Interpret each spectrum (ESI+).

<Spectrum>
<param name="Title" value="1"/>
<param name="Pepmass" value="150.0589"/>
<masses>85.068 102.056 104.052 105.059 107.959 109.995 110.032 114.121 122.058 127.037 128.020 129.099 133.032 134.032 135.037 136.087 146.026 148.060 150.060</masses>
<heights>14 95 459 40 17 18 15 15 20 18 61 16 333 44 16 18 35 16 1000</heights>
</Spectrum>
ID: Losses from the precursor: NH3 to 133.032, CH2O2 to 104.052, CH4S to 102.056. Likely Methionine, CSCCC(N)C(=O)O (C5H11NO2S, [M+H]+). Class: Carboxylic acids and derivatives. This scan alone may not settle the call. RT = 0.4 min.
Ranked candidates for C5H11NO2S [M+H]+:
Methionine, CSCCC(N)C(=O)O: 83%
none of these: 17%

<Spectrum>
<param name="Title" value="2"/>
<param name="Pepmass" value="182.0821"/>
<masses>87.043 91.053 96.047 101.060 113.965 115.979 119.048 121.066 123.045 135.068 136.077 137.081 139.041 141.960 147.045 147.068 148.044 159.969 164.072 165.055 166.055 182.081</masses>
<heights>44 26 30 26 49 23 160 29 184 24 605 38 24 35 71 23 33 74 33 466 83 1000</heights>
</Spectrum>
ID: Losses from the precursor: NH3 to 165.055, H2O + NH3 to 147.045, CH2O2 to 136.077. Ion formula C9H12NO3+; adduct and structure open. This scan alone may not settle the call. RT = 0.4 min

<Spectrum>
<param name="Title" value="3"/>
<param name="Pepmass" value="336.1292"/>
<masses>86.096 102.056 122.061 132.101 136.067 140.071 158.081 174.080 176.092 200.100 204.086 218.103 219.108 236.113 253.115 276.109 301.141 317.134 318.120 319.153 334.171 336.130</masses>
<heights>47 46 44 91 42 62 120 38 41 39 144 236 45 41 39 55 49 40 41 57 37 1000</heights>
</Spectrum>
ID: Losses from the precursor: H2O to 318.120, C2H4O2 to 276.109, C5H8O4 to 204.086. Fragments with one fitting formula: 122.061 C7H8NO+, 102.056 C4H8NO2+, 86.096 C5H12N+. Often a marker: 86.096 (leucine or isoleucine immonium); isomers are possible. RT = 0.4 min

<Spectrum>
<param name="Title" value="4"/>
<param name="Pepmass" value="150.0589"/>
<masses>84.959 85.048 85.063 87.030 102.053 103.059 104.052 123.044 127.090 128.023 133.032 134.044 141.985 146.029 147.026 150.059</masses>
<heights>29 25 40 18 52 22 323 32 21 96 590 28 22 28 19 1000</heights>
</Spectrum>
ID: Losses from the precursor: NH3 to 133.032. Likely Methionine, CSCCC(N)C(=O)O (C5H11NO2S, [M+H]+). Class: Carboxylic acids and derivatives. This scan alone may not settle the call. RT = 0.4 min.
Ranked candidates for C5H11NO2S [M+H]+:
Methionine, CSCCC(N)C(=O)O: 78%
none of these: 22%

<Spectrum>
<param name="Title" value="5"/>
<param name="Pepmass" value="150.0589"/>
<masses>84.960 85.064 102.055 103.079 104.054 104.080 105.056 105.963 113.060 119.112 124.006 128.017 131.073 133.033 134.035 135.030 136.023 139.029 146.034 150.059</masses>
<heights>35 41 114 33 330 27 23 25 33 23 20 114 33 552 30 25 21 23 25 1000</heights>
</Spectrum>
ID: Losses from the precursor: NH3 to 133.033, CH2O2 to 104.054, CH4S to 102.055. Likely Methionine, CSCCC(N)C(=O)O (C5H11NO2S, [M+H]+). This scan alone may not settle the call. RT = 0.4 min.
Ranked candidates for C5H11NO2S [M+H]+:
Methionine, CSCCC(N)C(=O)O: 81%
none of these: 19%

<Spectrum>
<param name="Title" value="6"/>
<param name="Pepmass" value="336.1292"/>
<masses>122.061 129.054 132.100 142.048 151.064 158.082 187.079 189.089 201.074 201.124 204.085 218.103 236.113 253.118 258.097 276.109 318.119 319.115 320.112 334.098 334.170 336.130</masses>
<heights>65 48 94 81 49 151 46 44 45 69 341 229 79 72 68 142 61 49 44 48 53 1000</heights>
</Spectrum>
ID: Losses from the precursor: H2O to 318.119, C2H4O2 to 276.109. Fragments with one fitting formula: 122.061 C7H8NO+. RT = 0.4 min

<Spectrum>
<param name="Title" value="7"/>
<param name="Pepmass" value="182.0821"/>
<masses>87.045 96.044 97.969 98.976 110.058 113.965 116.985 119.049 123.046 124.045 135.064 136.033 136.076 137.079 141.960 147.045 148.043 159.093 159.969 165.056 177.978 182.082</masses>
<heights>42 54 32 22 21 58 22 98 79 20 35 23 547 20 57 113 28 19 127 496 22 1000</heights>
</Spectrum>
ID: Losses from the precursor: NH3 to 165.056, H2O + NH3 to 147.045, CH2O2 to 136.076. Tyrosine, NC(Cc1ccc(O)cc1)C(=O)O; C9H11NO3, [M+H]+. No standard was run. This scan alone may not settle the call. RT = 0.4 min.
Ranked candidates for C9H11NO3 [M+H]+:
Tyrosine, NC(Cc1ccc(O)cc1)C(=O)O: 91%
none of these: 9%

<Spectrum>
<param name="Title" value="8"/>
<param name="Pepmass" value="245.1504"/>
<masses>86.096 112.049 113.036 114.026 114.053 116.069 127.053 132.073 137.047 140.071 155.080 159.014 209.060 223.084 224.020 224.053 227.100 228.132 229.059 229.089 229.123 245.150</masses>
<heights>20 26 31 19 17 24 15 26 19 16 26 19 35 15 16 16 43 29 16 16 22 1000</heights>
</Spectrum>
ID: Best ion formula, uncertain: C11H21N2O4+. The call may need more than this one scan. RT = 0.4 min

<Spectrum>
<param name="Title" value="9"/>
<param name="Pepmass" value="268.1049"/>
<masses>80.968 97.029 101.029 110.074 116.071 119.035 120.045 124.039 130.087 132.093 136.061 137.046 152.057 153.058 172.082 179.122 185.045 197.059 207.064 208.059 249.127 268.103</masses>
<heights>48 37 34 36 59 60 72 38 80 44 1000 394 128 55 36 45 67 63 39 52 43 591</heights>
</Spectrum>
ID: Losses from the precursor: C5H8O4 to 136.061. Likely Adenosine, Nc1ncnc2c1ncn2C1OC(CO)C(O)C1O (C10H13N5O4, [M+H]+). RT = 0.4 min.
Ranked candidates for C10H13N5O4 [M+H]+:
Adenosine, Nc1ncnc2c1ncn2C1OC(CO)C(O)C1O: 77%
none of these: 23%

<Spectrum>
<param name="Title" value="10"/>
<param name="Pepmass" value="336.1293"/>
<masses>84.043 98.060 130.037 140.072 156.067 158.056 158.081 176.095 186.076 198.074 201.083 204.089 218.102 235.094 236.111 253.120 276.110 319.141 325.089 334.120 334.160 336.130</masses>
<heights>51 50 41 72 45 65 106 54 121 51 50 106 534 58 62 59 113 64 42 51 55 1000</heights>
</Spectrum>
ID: Losses from the precursor: C5H8O4 to 204.089. RT = 0.4 min

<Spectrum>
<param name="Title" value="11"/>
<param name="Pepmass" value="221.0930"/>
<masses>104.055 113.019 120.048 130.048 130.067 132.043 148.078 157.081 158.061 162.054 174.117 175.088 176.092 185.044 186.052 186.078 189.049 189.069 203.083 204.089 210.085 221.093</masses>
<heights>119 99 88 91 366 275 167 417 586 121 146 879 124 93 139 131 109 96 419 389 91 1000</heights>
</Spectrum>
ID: Losses from the precursor: H2O to 203.083, CH2O2 to 175.088. Best ion formula, uncertain: C11H13N2O3+. RT = 0.4 min

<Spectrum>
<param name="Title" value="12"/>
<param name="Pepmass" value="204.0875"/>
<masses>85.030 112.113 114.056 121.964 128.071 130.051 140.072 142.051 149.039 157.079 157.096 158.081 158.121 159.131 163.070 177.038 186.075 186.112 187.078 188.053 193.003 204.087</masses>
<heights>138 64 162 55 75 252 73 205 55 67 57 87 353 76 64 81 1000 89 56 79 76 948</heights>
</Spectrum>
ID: Best ion formula, uncertain: C8H14NO5+. RT = 0.4 min

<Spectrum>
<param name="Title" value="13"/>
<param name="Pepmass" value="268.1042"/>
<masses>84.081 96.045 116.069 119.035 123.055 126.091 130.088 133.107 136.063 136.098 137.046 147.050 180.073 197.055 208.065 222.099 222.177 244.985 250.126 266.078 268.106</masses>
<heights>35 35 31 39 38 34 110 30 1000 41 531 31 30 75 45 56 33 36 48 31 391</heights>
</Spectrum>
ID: Losses from the precursor: C5H8O4 to 136.063. Assigned ions: 222.099 C9H12N5O2+, 137.046 C5H5N4O+, 136.063 C5H6N5+. [M+H]+ of C10H13N5O4; best candidate, uncertain: Adenosine, Nc1ncnc2c1ncn2C1OC(CO)C(O)C1O. RT = 0.4 min.
Ranked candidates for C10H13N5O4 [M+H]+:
Adenosine, Nc1ncnc2c1ncn2C1OC(CO)C(O)C1O: 61%
none of these: 39%

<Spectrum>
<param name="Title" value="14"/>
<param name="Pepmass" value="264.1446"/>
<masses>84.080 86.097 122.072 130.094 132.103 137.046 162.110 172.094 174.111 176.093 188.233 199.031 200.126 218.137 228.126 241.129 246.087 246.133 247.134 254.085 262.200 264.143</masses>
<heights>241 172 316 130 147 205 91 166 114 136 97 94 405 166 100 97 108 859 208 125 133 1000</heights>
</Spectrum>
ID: Losses from the precursor: H2O to 246.133, C5H8O4 to 132.103, C6H12O6 to 84.080. Ion formula C11H22NO6+; adduct and structure open. This scan alone may not settle the call. RT = 0.5 min

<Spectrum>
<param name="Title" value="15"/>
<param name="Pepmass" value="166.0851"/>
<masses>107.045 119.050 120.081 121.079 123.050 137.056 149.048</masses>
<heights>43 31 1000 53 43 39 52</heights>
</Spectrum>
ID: Fragments with one fitting formula: 120.081 C8H10N+. Often a marker: 120.081 (phenylalanine immonium); isomers are possible. Candidate ion formulas, none certain: C9H12NO2+, score 0.73. Top candidate: [M+H]+ of C9H11NO2. RT = 0.5 min

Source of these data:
Species: Mus musculus
Instrument: maXis
Preparation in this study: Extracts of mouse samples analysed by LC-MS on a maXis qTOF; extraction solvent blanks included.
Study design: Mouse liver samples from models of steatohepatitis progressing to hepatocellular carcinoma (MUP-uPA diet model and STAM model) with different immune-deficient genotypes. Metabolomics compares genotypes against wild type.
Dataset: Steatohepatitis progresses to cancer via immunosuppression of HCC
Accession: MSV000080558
